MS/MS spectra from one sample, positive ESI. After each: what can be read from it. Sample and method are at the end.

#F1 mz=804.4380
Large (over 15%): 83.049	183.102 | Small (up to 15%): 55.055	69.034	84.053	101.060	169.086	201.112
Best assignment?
Fragments with one fitting formula: 83.049 C5H7O+, 69.034 C4H5O+, 55.055 C4H7+. Observed at 5.1 min.

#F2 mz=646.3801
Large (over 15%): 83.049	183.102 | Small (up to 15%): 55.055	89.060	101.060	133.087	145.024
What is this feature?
Ion formula probably C32H56NO12+. Confidence 0.54. Observed at 4.8 min.
Annotated peaks: 55.055 = C4H7+; 83.049 = C5H7O+; 89.060 = C4H9O2+; 101.060 = C5H9O2+; 183.102 = C10H15O3+

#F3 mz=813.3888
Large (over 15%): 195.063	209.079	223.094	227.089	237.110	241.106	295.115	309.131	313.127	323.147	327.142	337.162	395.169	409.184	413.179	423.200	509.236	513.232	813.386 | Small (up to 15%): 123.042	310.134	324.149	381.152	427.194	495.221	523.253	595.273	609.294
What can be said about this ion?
Ion formula probably C38H62NaO17+. This ion alone may not settle the call. Confidence 0.73. Observed at 4.8 min.
Annotated peaks: 123.042 = C5H8NaO2+; 195.063 = C8H12NaO4+; 209.079 = C9H14NaO4+; 223.094 = C10H16NaO4+; 227.089 = C9H16NaO5+; 237.110 = C11H18NaO4+; 295.115 = C13H20NaO6+; 309.131 = C14H22NaO6+; 313.127 = C13H22NaO7+; 323.147 = C15H24NaO6+; 327.142 = C14H24NaO7+; 337.162 = C16H26NaO6+; 381.152 = C17H26NaO8+; 409.184 = C19H30NaO8+; 413.179 = C18H30NaO9+; 427.194 = C19H32NaO9+; 609.294 = C31H45O12+; 813.386 = C38H62NaO17+ (precursor)

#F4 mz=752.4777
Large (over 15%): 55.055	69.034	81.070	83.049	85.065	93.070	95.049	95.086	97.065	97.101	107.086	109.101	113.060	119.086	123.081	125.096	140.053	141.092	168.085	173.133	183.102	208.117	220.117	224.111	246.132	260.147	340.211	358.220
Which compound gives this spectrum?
Fragments with one fitting formula: 173.133 C13H17+, 141.092 C8H13O2+, 119.086 C9H11+, 109.101 C8H13+, 107.086 C8H11+, 97.101 C7H13+, 95.086 C7H11+, 93.070 C7H9+, 83.049 C5H7O+, 81.070 C6H9+, 69.034 C4H5O+, 55.055 C4H7+. Observed at 4.9 min.

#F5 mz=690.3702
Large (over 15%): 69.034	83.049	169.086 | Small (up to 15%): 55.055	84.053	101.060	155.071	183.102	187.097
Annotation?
Formula candidates: C33H56NO14+ (95% of fragment height). If right, neutral C33H52O14, [M+NH4]+. Assuming C33H56NO14+: main product ions: 183.102 C10H15O3+, 169.086 C9H13O3+, 101.060 C5H9O2+, 83.049 C5H7O+, 69.034 C4H5O+, 55.055 C4H7+. Observed at 4.8 min.

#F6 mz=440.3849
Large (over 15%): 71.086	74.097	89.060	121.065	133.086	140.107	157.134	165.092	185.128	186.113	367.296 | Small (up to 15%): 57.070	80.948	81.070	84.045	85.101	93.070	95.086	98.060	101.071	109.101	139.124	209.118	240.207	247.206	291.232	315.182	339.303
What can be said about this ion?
Likely CCCCCCCCCCCC(=O)NC(CCC(=O)NCCCC)C(=O)NCCCC or a close isomer (C25H49N3O3, [M+H]+). Likely class: Carboxylic acids and derivatives. Confidence 0.71. Observed at 4.8 min.
Annotated peaks: 57.070 = C4H9+; 71.086 = C5H11+; 74.097 = C4H12N+; 81.070 = C6H9+; 84.045 = C4H6NO+; 85.101 = C6H13+; 95.086 = C7H11+; 109.101 = C8H13+; 121.065 = C8H9O+; 139.124 = C8H15N2+; 140.107 = C8H14NO+; 157.134 = C8H17N2O+; 165.092 = C10H13O2+; 185.128 = C9H17N2O2+; 186.113 = C9H16NO3+; 209.118 = C12H17O3+; 367.296 = C21H39N2O3+ loss of C4H11N
Chance of each structure for C25H49N3O3 [M+H]+: CCCCCCCCCCCC(=O)NC(CCC(=O)NCCCC)C(=O)NCCCC, p=0.71; other, p=0.29

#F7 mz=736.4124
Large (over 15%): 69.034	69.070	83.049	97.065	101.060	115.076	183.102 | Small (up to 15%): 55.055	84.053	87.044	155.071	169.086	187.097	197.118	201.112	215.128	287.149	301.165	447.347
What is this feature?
Ion formula probably C35H62NO15+. Confidence 0.66. Observed at 4.5 min.
Annotated peaks: 55.055 = C4H7+; 69.034 = C4H5O+; 69.070 = C5H9+; 83.049 = C5H7O+; 97.065 = C6H9O+; 101.060 = C5H9O2+; 115.076 = C6H11O2+; 169.086 = C9H13O3+; 183.102 = C10H15O3+; 187.097 = C9H15O4+; 197.118 = C11H17O3+; 201.112 = C10H17O4+

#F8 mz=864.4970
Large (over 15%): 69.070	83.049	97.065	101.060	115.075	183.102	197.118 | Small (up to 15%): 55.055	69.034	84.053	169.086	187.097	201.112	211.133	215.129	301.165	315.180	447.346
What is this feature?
Ion formula probably C42H74NO17+. Confidence 0.51. Observed at 4.9 min.
Annotated peaks: 55.055 = C4H7+; 69.034 = C4H5O+; 69.070 = C5H9+; 83.049 = C5H7O+; 97.065 = C6H9O+; 101.060 = C5H9O2+; 115.075 = C6H11O2+; 169.086 = C9H13O3+; 183.102 = C10H15O3+; 197.118 = C11H17O3+; 201.112 = C10H17O4+; 211.133 = C12H19O3+; 215.129 = C11H19O4+

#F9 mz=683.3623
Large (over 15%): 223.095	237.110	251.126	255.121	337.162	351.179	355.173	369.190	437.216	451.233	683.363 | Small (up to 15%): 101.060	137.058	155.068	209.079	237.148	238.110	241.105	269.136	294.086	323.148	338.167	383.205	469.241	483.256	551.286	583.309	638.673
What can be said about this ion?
C33H56NaO13+; most likely C33H56O13 as [M+Na]+. No structure assigned. This ion alone may not settle the call. Confidence 0.88. Observed at 4.6 min.
Annotated peaks: 101.060 = C5H9O2+; 137.058 = C6H10NaO2+; 155.068 = C6H12NaO3+; 209.079 = C9H14NaO4+; 223.095 = C10H16NaO4+; 237.110 = C11H18NaO4+; 241.105 = C10H18NaO5+; 251.126 = C12H20NaO4+; 255.121 = C11H20NaO5+; 269.136 = C12H22NaO5+; 337.162 = C16H26NaO6+; 355.173 = C16H28NaO7+; 469.241 = C22H38NaO9+; 483.256 = C23H40NaO9+; 551.286 = C27H44NaO10+ loss of C6H12O3; 583.309 = C28H48NaO11+ loss of C5H8O2; 683.363 = C33H56NaO13+ (precursor)

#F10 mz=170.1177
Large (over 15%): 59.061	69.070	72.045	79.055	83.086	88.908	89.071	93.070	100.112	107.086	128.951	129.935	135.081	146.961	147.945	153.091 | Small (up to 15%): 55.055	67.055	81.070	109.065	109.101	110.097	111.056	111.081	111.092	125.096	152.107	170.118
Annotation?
Composition C9H16NO2+; not identified further. Confidence 0.99. Observed at 4.8 min.
Annotated peaks: 55.055 = C4H7+ loss of C5H9NO2; 67.055 = C5H7+ loss of C4H9NO2; 69.070 = C5H9+ loss of C4H7NO2; 72.045 = C3H6NO+ loss of C6H10O; 79.055 = C6H7+ loss of C3H9NO2; 81.070 = C6H9+ loss of C3H7NO2; 83.086 = C6H11+ loss of C3H5NO2; 93.070 = C7H9+ loss of C2H7NO2; 100.112 = C6H14N+ loss of C3H2O2; 107.086 = C8H11+ loss of CH5NO2; 109.065 = C7H9O+ loss of C2H7NO; 109.101 = C8H13+ loss of CH3NO2; 110.097 = C7H12N+ loss of C2H4O2; 111.081 = C7H11O+ loss of C2H5NO; 125.096 = C8H13O+ loss of CH3NO; 135.081 = C9H11O+ loss of H2O + NH3; 152.107 = C9H14NO+ loss of H2O; 153.091 = C9H13O2+ loss of NH3; 170.118 = C9H16NO2+ (precursor)

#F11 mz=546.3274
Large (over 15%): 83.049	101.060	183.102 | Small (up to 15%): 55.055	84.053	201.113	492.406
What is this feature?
Ion formula probably C27H48NO10+. This ion alone may not settle the call. Confidence 0.57. Observed at 4.5 min.
Annotated peaks: 55.055 = C4H7+; 83.049 = C5H7O+; 101.060 = C5H9O2+; 183.102 = C10H15O3+; 201.113 = C10H17O4+

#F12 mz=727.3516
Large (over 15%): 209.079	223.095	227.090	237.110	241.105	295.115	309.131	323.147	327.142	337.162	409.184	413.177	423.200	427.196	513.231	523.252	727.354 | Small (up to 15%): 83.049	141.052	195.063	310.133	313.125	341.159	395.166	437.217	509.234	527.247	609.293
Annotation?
C34H56NaO15+; most likely C34H56O15 as [M+Na]+. No structure assigned. This ion alone may not settle the call. Confidence 0.85. Observed at 4.7 min.
Annotated peaks: 141.052 = C5H10NaO3+; 195.063 = C8H12NaO4+; 209.079 = C9H14NaO4+; 223.095 = C10H16NaO4+; 227.090 = C9H16NaO5+; 237.110 = C11H18NaO4+; 241.105 = C10H18NaO5+; 295.115 = C13H20NaO6+; 309.131 = C14H22NaO6+; 313.125 = C13H22NaO7+; 323.147 = C15H24NaO6+; 327.142 = C14H24NaO7+; 337.162 = C16H26NaO6+; 413.177 = C18H30NaO9+; 509.234 = C24H38NaO10+; 513.231 = C23H38NaO11+; 523.252 = C25H40NaO10+; 609.293 = C31H45O12+ loss of C3H11NaO3; 727.354 = C34H56NaO15+ (precursor)

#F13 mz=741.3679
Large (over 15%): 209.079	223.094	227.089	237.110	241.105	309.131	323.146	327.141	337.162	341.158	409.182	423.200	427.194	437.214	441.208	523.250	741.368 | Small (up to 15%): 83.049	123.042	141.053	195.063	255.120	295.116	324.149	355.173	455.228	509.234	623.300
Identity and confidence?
C35H58NaO15+; most likely C35H58O15 as [M+Na]+. No structure assigned. A better scan would help confirm this. Confidence 0.74. Observed at 4.5 min.
Annotated peaks: 83.049 = C5H7O+; 123.042 = C5H8NaO2+; 141.053 = C5H10NaO3+; 195.063 = C8H12NaO4+; 209.079 = C9H14NaO4+; 223.094 = C10H16NaO4+; 227.089 = C9H16NaO5+; 237.110 = C11H18NaO4+; 241.105 = C10H18NaO5+; 255.120 = C11H20NaO5+; 295.116 = C13H20NaO6+; 309.131 = C14H22NaO6+; 323.146 = C15H24NaO6+; 327.141 = C14H24NaO7+; 337.162 = C16H26NaO6+; 341.158 = C15H26NaO7+; 355.173 = C16H28NaO7+; 409.182 = C19H30NaO8+; 427.194 = C19H32NaO9+; 437.214 = C21H34NaO8+; 441.208 = C20H34NaO9+; 509.234 = C24H38NaO10+; 523.250 = C25H40NaO10+; 741.368 = C35H58NaO15+ (precursor)

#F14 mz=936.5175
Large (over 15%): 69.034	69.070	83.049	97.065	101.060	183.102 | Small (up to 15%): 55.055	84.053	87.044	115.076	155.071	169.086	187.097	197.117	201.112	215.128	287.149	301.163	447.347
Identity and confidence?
Fragments with one fitting formula: 83.049 C5H7O+, 69.070 C5H9+, 69.034 C4H5O+, 55.055 C4H7+. Observed at 4.9 min.

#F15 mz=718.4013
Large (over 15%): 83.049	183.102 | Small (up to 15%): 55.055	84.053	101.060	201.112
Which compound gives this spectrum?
C35H60NO14+; most likely C35H56O14 as [M+NH4]+. No structure assigned. This ion alone may not settle the call. Confidence 0.89. Observed at 5.0 min.
Annotated peaks: 55.055 = C4H7+; 83.049 = C5H7O+; 101.060 = C5H9O2+; 183.102 = C10H15O3+

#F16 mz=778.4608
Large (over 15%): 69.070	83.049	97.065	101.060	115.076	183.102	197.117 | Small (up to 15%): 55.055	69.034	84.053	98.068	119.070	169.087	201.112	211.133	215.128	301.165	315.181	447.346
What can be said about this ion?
Fragments with one fitting formula: 83.049 C5H7O+, 69.070 C5H9+, 69.034 C4H5O+, 55.055 C4H7+. Observed at 4.9 min.

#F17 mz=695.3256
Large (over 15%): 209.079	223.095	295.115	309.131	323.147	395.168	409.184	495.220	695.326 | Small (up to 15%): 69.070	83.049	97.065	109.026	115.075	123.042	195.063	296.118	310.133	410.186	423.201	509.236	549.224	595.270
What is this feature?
Fragments with one fitting formula: 97.065 C6H9O+, 69.070 C5H9+. Formula candidates: C33H52NaO14+ (94% of fragment height). Observed at 4.7 min.

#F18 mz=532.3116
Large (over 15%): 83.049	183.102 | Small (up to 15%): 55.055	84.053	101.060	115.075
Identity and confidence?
C26H46NO10+; most likely C26H42O10 as [M+NH4]+. No structure assigned. Confidence 0.71. Observed at 5.0 min.
Annotated peaks: 55.055 = C4H7+; 83.049 = C5H7O+; 101.060 = C5H9O2+; 115.075 = C6H11O2+; 183.102 = C10H15O3+

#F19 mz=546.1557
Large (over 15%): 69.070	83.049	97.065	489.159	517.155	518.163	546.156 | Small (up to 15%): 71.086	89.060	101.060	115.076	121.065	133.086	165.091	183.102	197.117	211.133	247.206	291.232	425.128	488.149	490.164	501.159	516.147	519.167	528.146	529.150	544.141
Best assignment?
Losses from the precursor: CO to 518.163. Formula candidates: C33H24NO7+ (97% of fragment height). Assuming C33H24NO7+: assigned ions: 528.146 C33H22NO6+, 518.163 C32H24NO6+, 516.147 C32H22NO6+, 490.164 C31H24NO5+, 488.149 C31H22NO5+, 121.065 C8H9O+, 101.060 C5H9O2+, 97.065 C6H9O+, 83.049 C5H7O+, 69.070 C5H9+. Observed at 4.7 min.

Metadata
Source given for the study: environmental samples
MS platform: Q Exactive
Preparation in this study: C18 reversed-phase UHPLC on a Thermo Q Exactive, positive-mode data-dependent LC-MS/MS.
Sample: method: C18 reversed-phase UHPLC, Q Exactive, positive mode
Dataset: EMP 500 Metabolomics
Keywords: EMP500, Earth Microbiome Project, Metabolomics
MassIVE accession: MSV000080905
